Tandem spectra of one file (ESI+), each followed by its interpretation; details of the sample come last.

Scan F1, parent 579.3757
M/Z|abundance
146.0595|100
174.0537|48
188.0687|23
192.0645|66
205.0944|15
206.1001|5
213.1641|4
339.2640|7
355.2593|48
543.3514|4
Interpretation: No annotation. It comes off at 6.4 min.

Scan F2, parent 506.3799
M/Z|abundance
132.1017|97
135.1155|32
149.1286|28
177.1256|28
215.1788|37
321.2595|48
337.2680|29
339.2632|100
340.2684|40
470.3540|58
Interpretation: Unassigned. It comes off at 6.4 min.

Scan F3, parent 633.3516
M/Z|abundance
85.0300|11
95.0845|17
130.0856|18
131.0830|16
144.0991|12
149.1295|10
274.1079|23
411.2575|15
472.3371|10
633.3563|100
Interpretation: Not annotated. It comes off at 6.6 min.

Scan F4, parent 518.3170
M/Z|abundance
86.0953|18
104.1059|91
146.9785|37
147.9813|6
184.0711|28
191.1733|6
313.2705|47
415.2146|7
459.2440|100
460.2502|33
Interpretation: Losses from the precursor: C3H9N to 459.2440. Best ion formula, uncertain: C24H50NNaO7P+. This scan alone may not settle the call. It comes off at 6.7 min.

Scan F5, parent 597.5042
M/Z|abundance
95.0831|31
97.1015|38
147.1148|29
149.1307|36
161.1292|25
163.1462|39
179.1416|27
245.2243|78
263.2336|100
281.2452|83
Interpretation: By mass alone: 97.1015 C7H13+. It comes off at 6.9 min.

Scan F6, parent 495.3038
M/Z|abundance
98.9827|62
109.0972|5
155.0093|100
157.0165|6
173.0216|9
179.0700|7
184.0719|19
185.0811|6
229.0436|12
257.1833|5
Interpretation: Best ion formula, uncertain: C24H48O8P+. This scan alone may not settle the call. (p = 0.68). It comes off at 7.0 min.

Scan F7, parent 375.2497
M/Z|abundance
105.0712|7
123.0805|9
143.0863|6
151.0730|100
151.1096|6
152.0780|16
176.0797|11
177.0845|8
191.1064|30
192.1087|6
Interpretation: Best ion formula, uncertain: C23H35O4+. This scan alone may not settle the call. Much of the strong signal is not assigned to this ion. It comes off at 7.0 min.

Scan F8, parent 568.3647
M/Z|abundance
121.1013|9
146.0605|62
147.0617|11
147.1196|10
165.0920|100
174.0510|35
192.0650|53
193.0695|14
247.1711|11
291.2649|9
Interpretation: Fragments: 247.1711 C13H27O2S+, 192.0650 C10H10NO3+, 146.0605 C9H8NO+. Best ion formula, uncertain: C31H54NO6S+. (p = 0.77). It comes off at 7.0 min.

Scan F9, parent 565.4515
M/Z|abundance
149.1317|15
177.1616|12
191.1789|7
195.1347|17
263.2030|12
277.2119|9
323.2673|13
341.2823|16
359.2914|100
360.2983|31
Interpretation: By mass alone: 149.1317 C11H17+. It comes off at 7.2 min.

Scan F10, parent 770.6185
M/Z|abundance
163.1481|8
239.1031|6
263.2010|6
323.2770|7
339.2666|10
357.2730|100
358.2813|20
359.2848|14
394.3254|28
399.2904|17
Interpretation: By mass alone: 163.1481 C12H19+. It comes off at 7.2 min.

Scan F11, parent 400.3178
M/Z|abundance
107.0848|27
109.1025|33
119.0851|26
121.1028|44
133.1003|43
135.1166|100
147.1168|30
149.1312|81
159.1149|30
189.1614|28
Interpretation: By mass alone: 147.1168 C11H15+, 135.1166 C10H15+, 133.1003 C10H13+, 119.0851 C9H11+, 107.0848 C8H11+. It comes off at 7.2 min.

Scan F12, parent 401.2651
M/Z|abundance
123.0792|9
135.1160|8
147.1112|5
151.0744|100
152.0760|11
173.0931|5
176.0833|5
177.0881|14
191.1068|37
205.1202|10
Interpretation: The ion is C25H37O4+. This scan alone may not settle the call. (p = 0.92). It comes off at 7.3 min.
Ranked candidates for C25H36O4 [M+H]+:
11'-carboxy-gamma-tocotrienol, CC(=CCCC1(C)CCc2cc(O)c(C)c(C)c2O1)CCC=C(C)CCC(=O)O (17%)
not listed (83%)

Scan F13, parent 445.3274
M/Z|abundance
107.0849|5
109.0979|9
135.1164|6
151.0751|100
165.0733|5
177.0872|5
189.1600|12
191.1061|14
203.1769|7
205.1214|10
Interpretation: By mass alone: 135.1164 C10H15+, 107.0849 C8H11+. Ranked ion formulas (unconfirmed): C26H46NaO4+ (75% of fragment height). It comes off at 7.3 min.

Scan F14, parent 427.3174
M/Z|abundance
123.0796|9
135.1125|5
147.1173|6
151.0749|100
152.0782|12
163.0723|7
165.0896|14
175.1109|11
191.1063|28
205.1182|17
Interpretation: Best ion formula, uncertain: C28H43O3+. (p = 0.88). It comes off at 7.3 min.
Ranked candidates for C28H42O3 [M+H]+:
13'-Hydroxy-gamma-tocotrienol, CC(=CCCC(C)=CCCC(C)=CCCC1(C)CCc2cc(O)c(C)c(C)c2O1)CO (14%)
not listed (86%)

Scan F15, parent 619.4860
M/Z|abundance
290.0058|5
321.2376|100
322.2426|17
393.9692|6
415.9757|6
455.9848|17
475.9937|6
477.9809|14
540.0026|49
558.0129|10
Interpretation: The ion is C36H68NaO6+. Much of the strong signal is not assigned to this ion. It comes off at 7.6 min.

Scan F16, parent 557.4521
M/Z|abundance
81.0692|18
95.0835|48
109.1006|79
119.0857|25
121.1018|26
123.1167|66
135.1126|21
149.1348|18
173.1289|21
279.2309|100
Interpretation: Best ion formula, uncertain: C36H61O4+. This scan alone may not settle the call. (p = 0.75). It comes off at 7.9 min.

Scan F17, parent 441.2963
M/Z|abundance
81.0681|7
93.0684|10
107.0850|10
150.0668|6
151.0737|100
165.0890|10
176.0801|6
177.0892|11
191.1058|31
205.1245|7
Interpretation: The ion is C28H41O4+. This scan alone may not settle the call. Much of the strong signal is not assigned to this ion. It comes off at 8.0 min.

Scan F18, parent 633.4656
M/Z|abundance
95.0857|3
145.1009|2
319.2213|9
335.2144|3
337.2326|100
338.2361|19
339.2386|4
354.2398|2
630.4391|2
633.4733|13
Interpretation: Best ion formula, uncertain: C36H66NaO7+. (p = 0.71). It comes off at 8.0 min.
Ranked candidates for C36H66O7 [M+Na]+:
CCCCCC=CCC(O)C(O)CCCCCCCC(=O)OC(CCCCCCCC(=O)O)C(O)CC=CCCCCC (in silico) (6%)
CCCCCC=CCC(O)C(O)CCCCCCCC(=O)OC(CC=CCCCCC)C(O)CCCCCCCC(=O)O (in silico) (3%)
CCCCCCC(O)CC=CCCCCCCC(O)C(=O)OC(CCCCCCC=CCC(O)CCCCCC)C(=O)O (in silico) (3%)
not listed (88%)

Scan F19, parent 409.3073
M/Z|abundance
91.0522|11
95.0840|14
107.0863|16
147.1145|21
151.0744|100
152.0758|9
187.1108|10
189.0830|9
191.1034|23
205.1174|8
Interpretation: By mass alone: 107.0863 C8H11+. It comes off at 8.1 min.

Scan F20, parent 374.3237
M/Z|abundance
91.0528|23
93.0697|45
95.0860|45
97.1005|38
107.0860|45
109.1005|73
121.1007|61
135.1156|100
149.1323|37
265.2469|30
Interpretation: Likely the lipid MG 18:1 (C21H40O4, [M+NH4]+). (p = 0.82). It comes off at 8.3 min.

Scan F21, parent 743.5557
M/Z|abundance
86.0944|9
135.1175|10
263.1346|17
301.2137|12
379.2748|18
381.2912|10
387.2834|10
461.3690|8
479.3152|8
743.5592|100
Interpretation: By mass alone: 135.1175 C10H15+. It comes off at 8.3 min.

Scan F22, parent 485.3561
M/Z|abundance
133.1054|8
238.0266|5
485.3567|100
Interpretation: Best ion formula, uncertain: C29H50NaO4+. Another ion of the same compound would help confirm this. It comes off at 8.4 min.

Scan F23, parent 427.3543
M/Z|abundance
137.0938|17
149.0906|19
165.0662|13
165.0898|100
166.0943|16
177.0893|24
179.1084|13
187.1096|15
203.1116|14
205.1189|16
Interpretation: Best ion formula, uncertain: C29H47O2+. Another ion of the same compound would help confirm this. It comes off at 8.5 min.

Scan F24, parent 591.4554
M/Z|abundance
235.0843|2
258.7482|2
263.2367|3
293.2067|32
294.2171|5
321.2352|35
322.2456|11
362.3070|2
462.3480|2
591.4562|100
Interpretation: Best ion formula, uncertain: C34H64NaO6+. This scan alone may not settle the call. (p = 0.70). It comes off at 8.6 min.

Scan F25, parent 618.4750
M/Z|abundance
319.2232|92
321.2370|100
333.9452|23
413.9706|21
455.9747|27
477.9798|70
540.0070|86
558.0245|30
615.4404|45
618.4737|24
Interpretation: No confident match or formula. It comes off at 8.8 min.

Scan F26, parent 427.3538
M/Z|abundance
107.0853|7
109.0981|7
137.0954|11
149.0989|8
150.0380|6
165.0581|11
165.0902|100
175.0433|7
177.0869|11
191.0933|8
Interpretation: Best ion formula, uncertain: C29H47O2+. Likely class: Prenol lipids. This scan alone may not settle the call. (p = 0.75). It comes off at 9.1 min.
Ranked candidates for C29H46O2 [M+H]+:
CC(C)=CCCC(C)=CCCC(C)CCCC1(C)CCc2c(C)c(O)c(C)c(C)c2O1 (28%)
CC(C)=CCCC(C)=CCCC(C)=CCCC(C)CCc1c(C)c(O)c(C)c(C)c1O (5%)
not listed (67%)

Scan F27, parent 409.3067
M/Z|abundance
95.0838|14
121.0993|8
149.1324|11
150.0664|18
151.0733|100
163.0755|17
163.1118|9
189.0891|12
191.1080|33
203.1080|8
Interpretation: The ion is C28H41O2+. This scan alone may not settle the call. Much of the strong signal is not assigned to this ion. It comes off at 9.6 min.

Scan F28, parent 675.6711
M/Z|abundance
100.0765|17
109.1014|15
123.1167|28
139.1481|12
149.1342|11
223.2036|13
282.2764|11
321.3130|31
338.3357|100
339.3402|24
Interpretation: By mass alone: 139.1481 C10H19+, 123.1167 C9H15+, 109.1014 C8H13+, 100.0765 C5H10NO+. It comes off at 9.7 min.

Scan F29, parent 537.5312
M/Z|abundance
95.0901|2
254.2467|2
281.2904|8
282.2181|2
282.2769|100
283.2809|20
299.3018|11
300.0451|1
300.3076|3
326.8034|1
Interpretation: Ion C34H69N2O2+, likely [M+H]+ of C34H68N2O2; structure open. This scan alone may not settle the call. (p = 0.76). It comes off at 10.3 min.
Ranked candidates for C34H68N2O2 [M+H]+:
N-[2-(hexadecanoylamino)ethyl]hexadecanamide, CCCCCCCCCCCCCCCC(=O)NCCNC(=O)CCCCCCCCCCCCCCC (36%)
not listed (64%)

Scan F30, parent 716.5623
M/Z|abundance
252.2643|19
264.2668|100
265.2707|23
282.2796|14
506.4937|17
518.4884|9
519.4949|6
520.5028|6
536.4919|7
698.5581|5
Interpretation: Tentatively the lipid HexCer 34:1;O3 (C40H77NO9, [M+H]+). (p = 0.70). It comes off at 10.3 min.

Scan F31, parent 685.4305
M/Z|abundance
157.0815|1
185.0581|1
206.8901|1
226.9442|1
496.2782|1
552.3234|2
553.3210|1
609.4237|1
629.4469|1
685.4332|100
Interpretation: Best ion formula, uncertain: C42H63NaO4P+. Another ion of the same compound would help confirm this. It comes off at 11.8 min.

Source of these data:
Organism: Mus musculus
Mass spectrometer: maXis
Preparation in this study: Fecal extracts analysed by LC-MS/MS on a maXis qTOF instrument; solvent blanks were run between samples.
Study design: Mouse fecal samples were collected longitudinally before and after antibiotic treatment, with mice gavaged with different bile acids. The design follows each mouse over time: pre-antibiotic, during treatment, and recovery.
Method: maXis qTOF, LC-MS/MS
Material: feces
Time: before antibiotics
Treatment: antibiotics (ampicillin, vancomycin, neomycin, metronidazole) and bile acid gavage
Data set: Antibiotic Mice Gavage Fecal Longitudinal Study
